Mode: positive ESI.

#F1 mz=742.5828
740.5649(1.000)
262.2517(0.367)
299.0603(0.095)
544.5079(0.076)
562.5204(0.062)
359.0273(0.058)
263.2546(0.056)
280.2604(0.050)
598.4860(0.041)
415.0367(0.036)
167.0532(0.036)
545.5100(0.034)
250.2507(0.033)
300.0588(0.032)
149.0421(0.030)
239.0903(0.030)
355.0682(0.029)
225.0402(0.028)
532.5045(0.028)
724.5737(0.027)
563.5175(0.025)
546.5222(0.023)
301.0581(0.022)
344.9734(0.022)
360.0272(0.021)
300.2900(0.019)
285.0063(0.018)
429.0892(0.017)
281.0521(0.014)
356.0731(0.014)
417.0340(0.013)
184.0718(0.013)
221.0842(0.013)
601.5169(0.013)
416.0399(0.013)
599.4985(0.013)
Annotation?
Composition C42H80NO9+; not identified further. Observed at 628 s.

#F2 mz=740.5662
262.2512(1.000) <C18H32N+>
740.5632(0.490) <C40H79NNaO9+ precursor>
597.4884(0.424)
544.5071(0.303)
263.2562(0.178)
562.5181(0.165) <C36H68NO3+ (loss of C4H11NaO6)>
598.4914(0.157)
280.2622(0.117) <C18H34NO+>
724.5768(0.105)
233.2224(0.078)
250.2518(0.069) <C17H32N+>
300.2937(0.068)
545.5115(0.065)
532.5035(0.065)
546.5236(0.060) <C36H68NO2+ (loss of C4H11NaO7)>
563.5167(0.058)
311.2563(0.055) <C19H35O3+>
299.0623(0.049)
203.1806(0.047)
107.0872(0.045)
599.4922(0.038)
133.0992(0.035)
281.2614(0.032)
312.2619(0.032)
725.5710(0.032)
601.5098(0.032)
245.2255(0.030)
282.2703(0.029)
738.4922(0.026)
239.0914(0.024)
611.4569(0.024)
300.0593(0.023)
Best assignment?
Likely the lipid HexCer 34:0;O3 (C40H79NO9, [M+Na]+). Another ion of the same compound would help confirm this. Observed at 629 s.

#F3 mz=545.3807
545.3804(1.000) <C31H54NaO6+ precursor>
243.1580(0.220) <C13H23O4+>
407.3196(0.117)
435.3453(0.116) <C27H47O4+ (loss of C4H7NaO2)>
265.1398(0.102)
457.3252(0.094)
99.0782(0.061)
429.2949(0.059) <C25H42NaO4+ (loss of C6H12O2)>
436.3474(0.056)
408.3138(0.050)
127.1086(0.041)
458.3272(0.040)
244.1600(0.032)
313.2365(0.029) <C18H33O4+>
271.1877(0.027) <C15H27O4+>
369.2977(0.027) <C22H41O4+ (loss of C9H13NaO2)>
What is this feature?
Tentative composition C31H54NaO6+. Observed at 631 s.

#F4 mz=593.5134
313.2721(1.000) <C19H37O3+>
337.2723(0.766) <C21H37O3+>
314.2761(0.258)
575.5024(0.257) <C37H67O4+ (loss of H2O)>
338.2759(0.207)
576.5043(0.118)
263.2355(0.113) <C18H31O+>
95.0839(0.071) <C7H11+>
239.2361(0.064) <C16H31O+>
245.2250(0.064) <C18H29+>
123.1154(0.062) <C9H15+>
591.4259(0.055)
109.0997(0.052) <C8H13+>
257.2471(0.041) <C16H33O2+>
147.1138(0.032)
161.1314(0.028)
121.0981(0.028)
149.1304(0.027)
97.0996(0.027)
137.1314(0.027)
163.1474(0.025)
81.0697(0.025)
151.1472(0.023)
175.1475(0.023)
83.0844(0.022)
135.1149(0.022)
264.2381(0.021)
577.5028(0.020)
133.0996(0.020)
339.2810(0.019)
315.2788(0.018)
105.0684(0.016)
85.0997(0.015)
240.2386(0.015)
310.3086(0.013)
93.0674(0.013)
What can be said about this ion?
Tentative composition C37H69O5+. Observed at 632 s.

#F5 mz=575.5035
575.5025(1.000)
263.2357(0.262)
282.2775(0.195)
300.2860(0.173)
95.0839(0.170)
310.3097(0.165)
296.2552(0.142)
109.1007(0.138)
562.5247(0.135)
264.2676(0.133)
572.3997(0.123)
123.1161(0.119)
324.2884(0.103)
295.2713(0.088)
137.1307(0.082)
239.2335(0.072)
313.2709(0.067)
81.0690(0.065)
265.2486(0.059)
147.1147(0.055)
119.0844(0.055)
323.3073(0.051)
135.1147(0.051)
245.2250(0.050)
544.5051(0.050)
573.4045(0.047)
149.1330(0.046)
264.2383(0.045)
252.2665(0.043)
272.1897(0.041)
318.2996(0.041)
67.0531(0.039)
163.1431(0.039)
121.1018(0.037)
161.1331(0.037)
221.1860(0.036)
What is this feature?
Tentative composition C37H67O4+. Observed at 634 s.

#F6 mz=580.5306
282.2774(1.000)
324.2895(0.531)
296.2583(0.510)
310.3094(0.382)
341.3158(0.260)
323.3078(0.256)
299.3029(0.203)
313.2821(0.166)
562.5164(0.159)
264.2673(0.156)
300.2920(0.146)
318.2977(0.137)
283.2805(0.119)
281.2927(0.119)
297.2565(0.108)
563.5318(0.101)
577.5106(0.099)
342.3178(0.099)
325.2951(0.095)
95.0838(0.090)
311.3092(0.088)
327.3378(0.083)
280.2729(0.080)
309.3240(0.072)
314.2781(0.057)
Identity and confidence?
Likely the lipid Cer 36:2;O3 (C36H69NO4, [M+H]+). Observed at 636 s.

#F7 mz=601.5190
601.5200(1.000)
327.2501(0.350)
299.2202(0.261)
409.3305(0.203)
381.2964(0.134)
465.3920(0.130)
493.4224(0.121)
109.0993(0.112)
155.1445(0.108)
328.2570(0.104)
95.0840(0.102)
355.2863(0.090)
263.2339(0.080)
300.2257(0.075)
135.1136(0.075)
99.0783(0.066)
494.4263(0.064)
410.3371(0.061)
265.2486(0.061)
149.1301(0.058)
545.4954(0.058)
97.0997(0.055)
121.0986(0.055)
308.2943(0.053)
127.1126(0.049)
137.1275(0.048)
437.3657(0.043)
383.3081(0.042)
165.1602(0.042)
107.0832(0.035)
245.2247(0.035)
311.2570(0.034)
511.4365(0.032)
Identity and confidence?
Candidate ion formulas, none certain: C39H69O4+, score 0.72. If right, neutral C39H68O4, [M+H]+. If C39H69O4+: main product ions: 493.4224 C31H57O4+, 465.3920 C29H53O4+, 409.3305 C25H45O4+, 381.2964 C23H41O4+, 327.2501 C19H35O4+, 311.2570 C19H35O3+, 299.2202 C17H31O4+, 265.2486 C18H33O+, 263.2339 C18H31O+, 245.2247 C18H29+, 149.1301 C11H17+, 109.0993 C8H13+, 107.0832 C8H11+, 99.0783 C6H11O+, 97.0997 C7H13+, 95.0840 C7H11+. Observed at 638 s.

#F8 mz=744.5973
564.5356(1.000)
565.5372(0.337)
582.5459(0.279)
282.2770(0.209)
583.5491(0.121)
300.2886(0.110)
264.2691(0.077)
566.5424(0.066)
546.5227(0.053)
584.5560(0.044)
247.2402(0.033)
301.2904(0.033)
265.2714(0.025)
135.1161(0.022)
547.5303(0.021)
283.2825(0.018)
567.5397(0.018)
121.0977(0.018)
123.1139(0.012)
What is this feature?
Composition C42H82NO9+; not identified further. Observed at 642 s.

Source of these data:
Source given for the study: food metagenome
MS platform: maXis
Study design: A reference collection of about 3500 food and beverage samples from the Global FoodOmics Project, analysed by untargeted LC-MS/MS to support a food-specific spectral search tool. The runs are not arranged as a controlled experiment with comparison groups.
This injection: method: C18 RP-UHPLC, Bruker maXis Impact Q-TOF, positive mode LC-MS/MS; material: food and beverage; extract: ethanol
Study: Global Foodomics dataset 3500
Repository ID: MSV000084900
